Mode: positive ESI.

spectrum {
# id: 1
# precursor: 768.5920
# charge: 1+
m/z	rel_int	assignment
768.590	415	C44H83NO7P+ precursor
709.516	127	C41H74O7P+ (loss of C3H9N)
184.074	999	C5H15NO4P+
146.982	230
97.102	91	C7H13+
86.097	374	C5H12N+
83.086	101	C6H11+
71.086	110	C5H11+
69.071	117	C5H9+
57.071	108	C4H9+
}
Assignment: Tentative composition C44H83NO7P+. tR 13.4 min.

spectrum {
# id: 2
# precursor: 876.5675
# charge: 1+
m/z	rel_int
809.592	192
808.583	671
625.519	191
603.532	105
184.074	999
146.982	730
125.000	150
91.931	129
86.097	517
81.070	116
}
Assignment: Small ions: 86.097 C5H12N+, 81.070 C6H9+. No confident formula. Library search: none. tR 13.3 min.

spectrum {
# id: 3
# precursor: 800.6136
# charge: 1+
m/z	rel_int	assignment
800.620	153	C45H87NO8P+ precursor
199.093	40
198.090	999	C6H17NO4P+
185.078	63
184.074	497	C5H15NO4P+
139.016	226	C3H8O4P+
125.000	55	C2H6O4P+
91.931	40
86.097	289	C5H12N+
60.082	73	C3H10N+
}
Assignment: Tentatively CCCCCCCCC=CCCCCCCCC(=O)OCC(COP(=O)(OC)OCC[N+](C)(C)C)OC(=O)CCCCCCCC=CCCCCCCCC or a related isomer (C45H87NO8P, [M]+). tR 13.1 min.
Possible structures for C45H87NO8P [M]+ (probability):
  CCCCCCCCC=CCCCCCCCC(=O)OCC(COP(=O)(OC)OCC[N+](C)(C)C)OC(=O)CCCCCCCC=CCCCCCCCC, p=0.59
  other, p=0.41

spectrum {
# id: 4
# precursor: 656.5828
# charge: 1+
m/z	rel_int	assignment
622.550	278
621.547	999	C39H73O5+ (loss of H2O + NH3)
355.285	495	C21H39O4+
341.306	886	C21H41O3+
102.129	429
95.086	303	C7H11+
85.102	307	C6H13+
71.086	282	C5H11+
69.071	260	C5H9+
57.071	291	C4H9+
}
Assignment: Tentative composition C39H78NO6+. tR 12.9 min.

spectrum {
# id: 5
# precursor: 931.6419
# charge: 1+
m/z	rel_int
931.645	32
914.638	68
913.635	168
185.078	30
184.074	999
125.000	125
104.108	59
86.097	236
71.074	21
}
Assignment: Precursor loses H2O to 913.635. Small ions: 104.108 C5H14NO+, 86.097 C5H12N+. No confident formula. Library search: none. tR 13.4 min.

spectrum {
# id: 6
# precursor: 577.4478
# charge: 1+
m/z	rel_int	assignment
577.446	999	C33H62NaO6+ precursor
405.299	125	C23H42NaO4+
383.318	165
155.144	122	C10H19O+
95.086	112	C7H11+
91.934	59
85.102	66	C6H13+
81.071	98	C6H9+
71.087	138	C5H11+
57.071	53	C4H9+
}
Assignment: Tentative composition C33H62NaO6+. tR 13.0 min.

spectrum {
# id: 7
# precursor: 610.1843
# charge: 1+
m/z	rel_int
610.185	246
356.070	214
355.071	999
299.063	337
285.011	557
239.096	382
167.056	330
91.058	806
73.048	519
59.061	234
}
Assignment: Reads as siloxane background ion. tR 13.4 min.

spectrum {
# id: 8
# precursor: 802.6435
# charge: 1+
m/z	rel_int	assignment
744.591	110	C42H83NO7P+ (loss of C2H6N2)
185.077	56
184.074	999
125.000	78
86.097	150	C5H12N+
}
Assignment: Tentatively the lipid SM 39:3;O3 (C44H85N2O7P, [M+NH4]+). tR 12.9 min.

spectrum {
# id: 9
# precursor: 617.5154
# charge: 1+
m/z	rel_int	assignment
617.516	999	C39H69O5+ precursor
599.504	174	C39H67O4+ (loss of H2O)
135.117	130	C10H15+
121.102	164	C9H13+
109.102	172	C8H13+
95.086	333	C7H11+
93.071	208	C7H9+
81.071	335	C6H9+
69.071	184	C5H9+
67.055	316	C5H7+
}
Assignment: Tentative composition C39H69O5+. tR 13.1 min.

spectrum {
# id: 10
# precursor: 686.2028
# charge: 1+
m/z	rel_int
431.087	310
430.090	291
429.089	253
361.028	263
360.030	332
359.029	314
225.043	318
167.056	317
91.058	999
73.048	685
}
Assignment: Reads as siloxane background ion. tR 13.3 min.

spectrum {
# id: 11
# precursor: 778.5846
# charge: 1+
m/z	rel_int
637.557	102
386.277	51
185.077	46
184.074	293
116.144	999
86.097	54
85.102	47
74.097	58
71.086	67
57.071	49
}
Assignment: Small ions: 116.144 C7H18N+, 86.097 C5H12N+, 74.097 C4H12N+, 71.086 C5H11+. No confident formula. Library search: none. tR 13.2 min.

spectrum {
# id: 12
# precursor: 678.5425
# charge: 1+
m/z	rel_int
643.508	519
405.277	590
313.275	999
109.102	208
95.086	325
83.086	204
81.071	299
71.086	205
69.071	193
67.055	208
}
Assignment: Precursor loses H2O + NH3 to 643.508. Small ions: 109.102 C8H13+, 95.086 C7H11+, 83.086 C6H11+, 81.071 C6H9+, 71.086 C5H11+, 69.071 C5H9+, 67.055 C5H7+. No confident formula. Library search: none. tR 13.2 min.

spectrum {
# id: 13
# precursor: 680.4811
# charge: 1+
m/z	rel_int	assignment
664.460	231
663.455	699	C42H64O4P+ (loss of NH3)
607.393	293	C38H56O4P+ (loss of C4H11N)
551.330	404	C34H48O4P+
496.271	202
495.267	999	C30H40O4P+
439.204	465	C26H32O4P+
383.142	442	C22H24O4P+
327.079	333	C18H16O4P+
57.071	117	C4H9+
}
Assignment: Likely Tris(2,4-di-tert-butylphenyl)phosphate, CC(C)(C)c1ccc(OP(=O)(Oc2ccc(C(C)(C)C)cc2C(C)(C)C)Oc2ccc(C(C)(C)C)cc2C(C)(C)C)c(C(C)(C)C)c1 (C42H63O4P, [M+NH4]+). tR 13.2 min.
Possible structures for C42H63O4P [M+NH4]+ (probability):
  Tris(2,4-di-tert-butylphenyl)phosphate, CC(C)(C)c1ccc(OP(=O)(Oc2ccc(C(C)(C)C)cc2C(C)(C)C)Oc2ccc(C(C)(C)C)cc2C(C)(C)C)c(C(C)(C)C)c1, p=0.85
  other, p=0.15

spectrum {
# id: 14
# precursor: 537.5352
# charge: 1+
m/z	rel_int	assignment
537.537	228	C34H69N2O2+ precursor
299.307	159	C18H39N2O+
283.283	125
282.280	999	C18H36NO+
281.296	245	C18H37N2+
}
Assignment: Tentatively N-[2-(hexadecanoylamino)ethyl]hexadecanamide, CCCCCCCCCCCCCCCC(=O)NCCNC(=O)CCCCCCCCCCCCCCC or a related isomer (C34H68N2O2, [M+H]+). Class: Fatty Acyls. tR 13.2 min.
Possible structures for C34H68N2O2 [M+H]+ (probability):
  N-[2-(hexadecanoylamino)ethyl]hexadecanamide, CCCCCCCCCCCCCCCC(=O)NCCNC(=O)CCCCCCCCCCCCCCC, p=0.68
  other, p=0.32

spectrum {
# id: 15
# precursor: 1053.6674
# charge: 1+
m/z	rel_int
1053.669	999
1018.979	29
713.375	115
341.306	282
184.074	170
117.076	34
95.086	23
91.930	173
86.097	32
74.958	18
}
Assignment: Small ions: 95.086 C7H11+, 86.097 C5H12N+. No confident formula. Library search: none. tR 12.8 min.

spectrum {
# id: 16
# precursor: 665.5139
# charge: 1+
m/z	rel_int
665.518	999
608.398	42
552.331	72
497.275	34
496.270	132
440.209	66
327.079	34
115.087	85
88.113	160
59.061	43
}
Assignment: Small ions: 115.087 C5H11N2O+, 88.113 C5H14N+, 59.061 C2H7N2+. No confident formula. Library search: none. tR 13.4 min.

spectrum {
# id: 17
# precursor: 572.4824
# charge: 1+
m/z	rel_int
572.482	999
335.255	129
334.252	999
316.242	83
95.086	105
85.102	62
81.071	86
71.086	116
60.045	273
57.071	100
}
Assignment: Small ions: 95.086 C7H11+, 85.102 C6H13+, 81.071 C6H9+, 71.086 C5H11+, 60.045 C2H6NO+, 57.071 C4H9+. Formula candidates: C33H67NO4P+ (91% of fragment height). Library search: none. tR 13.4 min.

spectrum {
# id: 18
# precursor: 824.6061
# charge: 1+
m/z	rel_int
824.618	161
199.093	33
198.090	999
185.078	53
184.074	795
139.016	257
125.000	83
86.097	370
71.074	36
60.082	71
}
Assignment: Tentative composition C47H85NO8P+. tR 12.9 min.

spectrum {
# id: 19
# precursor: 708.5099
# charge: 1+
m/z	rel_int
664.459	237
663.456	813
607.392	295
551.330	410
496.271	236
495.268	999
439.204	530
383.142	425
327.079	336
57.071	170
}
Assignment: Precursor loses C2H7N to 663.456. Small ions: 57.071 C4H9+. No confident formula. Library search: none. tR 13.1 min.

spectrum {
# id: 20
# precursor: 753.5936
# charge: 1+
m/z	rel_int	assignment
753.589	999	C41H83N2NaO6P+ precursor
694.517	432	C38H74NNaO6P+ (loss of C3H9N)
612.545	512	C35H76NNaO3P+
611.541	532
570.524	827
146.982	542
86.097	668	C5H12N+
71.086	276	C5H11+
69.071	248	C5H9+
57.071	253	C4H9+
}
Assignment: Likely the lipid SM 36:1;O2 (C41H83N2O6P, [M+Na]+). tR 12.9 min.

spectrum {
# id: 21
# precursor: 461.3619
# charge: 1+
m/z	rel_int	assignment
253.856	42
167.034	64	C8H7O4+
149.024	817	C8H5O3+
99.118	167	C7H15+
91.931	75
86.106	69
85.102	999	C6H13+
71.086	853	C5H11+
59.061	238
57.071	666	C4H9+
}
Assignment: Tentatively CC(C)CCCCCCCCOC(=O)c1ccccc1C(=O)OCCCCCCCC(C)C or a related isomer (C29H48O4, [M+H]+). Class: Benzene and substituted derivatives. tR 13.2 min.
Possible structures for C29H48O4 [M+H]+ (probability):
  CC(C)CCCCCCCCOC(=O)c1ccccc1C(=O)OCCCCCCCC(C)C, p=0.11
  1-O-decyl 2-O-undecyl benzene-1,2-dicarboxylate, CCCCCCCCCCCOC(=O)c1ccccc1C(=O)OCCCCCCCCCC, p=0.08
  CC(C)CCCCCCCCCCOC(=O)c1ccccc1C(=O)OCCCCCC(C)C, p=0.05
  1-O-decyl 2-O-(9-methyldecyl) benzene-1,2-dicarboxylate, CCCCCCCCCCOC(=O)c1ccccc1C(=O)OCCCCCCCCC(C)C, p=0.04
  2-O-(8-methylnonyl) 1-O-undecyl benzene-1,2-dicarboxylate, CCCCCCCCCCCOC(=O)c1ccccc1C(=O)OCCCCCCCC(C)C, p=0.03
  other, p=0.69

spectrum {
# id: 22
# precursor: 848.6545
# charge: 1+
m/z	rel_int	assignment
848.659	52	C50H91NO7P+ precursor
186.078	21
185.078	71
184.074	999	C5H15NO4P+
146.983	23
125.000	110	C2H6O4P+
86.097	207	C5H12N+
60.082	36
}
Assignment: Ion C50H91NO7P+, likely [M+H]+ of C50H90NO7P; structure open. tR 13.3 min.

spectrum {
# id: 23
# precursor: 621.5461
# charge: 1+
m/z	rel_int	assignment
621.547	999	C39H73O5+ precursor
97.102	171	C7H13+
95.086	300	C7H11+
83.086	189	C6H11+
81.071	271	C6H9+
71.086	322	C5H11+
69.071	187	C5H9+
67.055	148	C5H7+
59.061	165
57.071	201	C4H9+
}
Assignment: Tentative composition C39H73O5+. tR 12.8 min.

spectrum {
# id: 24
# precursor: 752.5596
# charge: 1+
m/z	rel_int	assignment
612.544	330
611.542	999	C41H71O3+
570.524	318
146.982	174
97.102	242	C7H13+
86.097	201	C5H12N+
83.086	322	C6H11+
71.086	346	C5H11+
69.071	394	C5H9+
57.071	286	C4H9+
}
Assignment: Tentative composition C43H79NO7P+. tR 12.9 min.

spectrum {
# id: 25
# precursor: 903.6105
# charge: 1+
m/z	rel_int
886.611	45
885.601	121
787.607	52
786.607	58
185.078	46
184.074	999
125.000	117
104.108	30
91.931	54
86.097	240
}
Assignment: Precursor loses H2O to 885.601. Small ions: 86.097 C5H12N+. No confident formula. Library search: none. tR 13.1 min.

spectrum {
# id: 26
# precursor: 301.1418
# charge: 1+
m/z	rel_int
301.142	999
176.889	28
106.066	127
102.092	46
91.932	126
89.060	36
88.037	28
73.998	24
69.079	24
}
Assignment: Small ions: 106.066 C7H8N+, 89.060 C4H9O2+. Commonly read as 89.060 (polyethylene glycol unit), though other structures fit. No confident formula. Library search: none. tR 13.3 min.

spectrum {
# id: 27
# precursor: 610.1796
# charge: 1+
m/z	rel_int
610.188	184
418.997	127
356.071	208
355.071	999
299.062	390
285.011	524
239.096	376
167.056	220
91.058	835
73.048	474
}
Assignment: Reads as siloxane background ion. tR 12.9 min.

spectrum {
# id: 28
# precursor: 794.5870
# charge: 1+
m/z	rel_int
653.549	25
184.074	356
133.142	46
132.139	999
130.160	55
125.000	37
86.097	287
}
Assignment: Small ions: 132.139 C7H18NO+, 130.160 C8H20N+, 86.097 C5H12N+. No confident formula. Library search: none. tR 13.1 min.

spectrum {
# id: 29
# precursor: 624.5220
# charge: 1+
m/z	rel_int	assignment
464.384	64
463.380	344	C29H51O4+
327.254	305	C19H35O4+
127.112	176	C8H15O+
109.102	66	C8H13+
95.086	64	C7H11+
88.113	999
81.071	81	C6H9+
67.055	79	C5H7+
57.071	232	C4H9+
}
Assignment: Composition C37H70NO6+; not identified further. This scan alone may not settle the call. tR 13.2 min.

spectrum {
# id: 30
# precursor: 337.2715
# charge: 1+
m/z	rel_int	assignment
337.275	999	C21H37O3+ precursor
109.102	286	C8H13+
97.102	180	C7H13+
95.086	441	C7H11+
83.086	421	C6H11+
81.071	452	C6H9+
69.071	364	C5H9+
67.055	315	C5H7+
59.061	209
55.055	191	C4H7+
}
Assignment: Tentatively the lipid MG 18:2 (C21H38O4, [M+H-H2O]+). tR 13.2 min.

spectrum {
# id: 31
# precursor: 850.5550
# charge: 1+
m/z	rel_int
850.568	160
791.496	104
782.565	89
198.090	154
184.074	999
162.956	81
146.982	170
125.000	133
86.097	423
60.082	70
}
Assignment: Small ions: 86.097 C5H12N+, 60.082 C3H10N+. No confident formula. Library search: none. tR 13.2 min.

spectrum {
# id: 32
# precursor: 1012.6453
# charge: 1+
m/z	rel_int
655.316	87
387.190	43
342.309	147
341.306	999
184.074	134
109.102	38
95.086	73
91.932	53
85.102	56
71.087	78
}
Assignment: Small ions: 95.086 C7H11+, 85.102 C6H13+, 71.087 C5H11+. No confident formula. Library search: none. tR 12.8 min.

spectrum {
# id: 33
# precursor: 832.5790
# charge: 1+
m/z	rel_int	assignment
832.585	877	C46H84NNaO8P+ precursor
773.511	300	C43H75NaO8P+ (loss of C3H9N)
650.525	118
649.519	411
184.074	243
146.982	999	C2H5NaO4P+
95.086	130	C7H11+
91.055	100	C7H7+
86.097	698	C5H12N+
71.074	120
}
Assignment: Tentative composition C46H84NNaO8P+. Class: Glycerophospholipids. tR 12.9 min.

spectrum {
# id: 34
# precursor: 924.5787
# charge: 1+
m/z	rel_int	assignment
857.589	141
856.583	392
797.511	60	C42H79KO9P+
673.521	128
184.074	999
146.982	203
125.001	148
91.929	51
86.097	342	C5H12N+
71.074	38
}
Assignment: Tentative composition C48H88KNO11P+. This ion alone may not settle the call. tR 12.8 min.

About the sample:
Organism or sample type: Homo sapiens
MS platform: Q-Exactive
Preparation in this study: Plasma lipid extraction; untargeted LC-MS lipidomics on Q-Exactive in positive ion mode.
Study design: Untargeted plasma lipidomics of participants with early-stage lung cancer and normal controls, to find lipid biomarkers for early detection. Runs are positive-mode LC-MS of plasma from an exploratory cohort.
Method: positive mode LC-MS, Q-Exactive
Clinical group: early-stage lung cancer
Material: plasma
Dataset: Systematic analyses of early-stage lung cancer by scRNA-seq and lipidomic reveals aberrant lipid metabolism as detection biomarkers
